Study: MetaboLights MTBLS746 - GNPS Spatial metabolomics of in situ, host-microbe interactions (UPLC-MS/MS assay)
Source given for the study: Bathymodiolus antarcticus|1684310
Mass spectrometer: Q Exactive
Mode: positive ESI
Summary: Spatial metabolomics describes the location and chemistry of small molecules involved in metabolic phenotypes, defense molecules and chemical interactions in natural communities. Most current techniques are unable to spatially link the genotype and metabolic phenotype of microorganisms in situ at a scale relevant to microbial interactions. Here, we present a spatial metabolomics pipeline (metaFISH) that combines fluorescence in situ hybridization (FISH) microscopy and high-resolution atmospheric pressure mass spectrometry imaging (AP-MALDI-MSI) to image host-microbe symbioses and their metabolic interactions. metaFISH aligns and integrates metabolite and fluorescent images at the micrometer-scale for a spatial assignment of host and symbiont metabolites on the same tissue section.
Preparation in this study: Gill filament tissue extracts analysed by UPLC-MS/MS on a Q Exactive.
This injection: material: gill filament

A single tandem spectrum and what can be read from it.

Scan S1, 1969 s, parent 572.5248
383.316 [100]; 95.086 [57] = C7H11+; 155.143 [55] = C10H19O+; 85.102 [52] = C6H13+; 57.071 [51] = C4H9+; 71.086 [44] = C5H11+; 81.071 [39] = C6H9+; 283.264 [35] = C18H35O2+; 113.096 [27] = C7H13O+; 109.102 [27] = C8H13+; 299.221 [24]; 425.362 [24]; 67.055 [22] = C5H7+; 83.086 [22] = C6H11+; 101.060 [18] = C5H9O2+; 69.071 [17] = C5H9+; 97.102 [16] = C7H13+; 123.117 [9] = C9H15+; 111.117 [8] = C8H15+; 137.133 [8] = C10H17+; 89.060 [8]; 327.252 [8]; 55.055 [7] = C4H7+; 299.185 [7]; 299.259 [7] = C18H35O3+; 215.128 [7] = C11H19O4+; 313.274 [6] = C19H37O3+; 71.050 [5] = C4H7O+
Annotation: Best ion formula, uncertain: C34H70NO5+. Confidence 0.74.
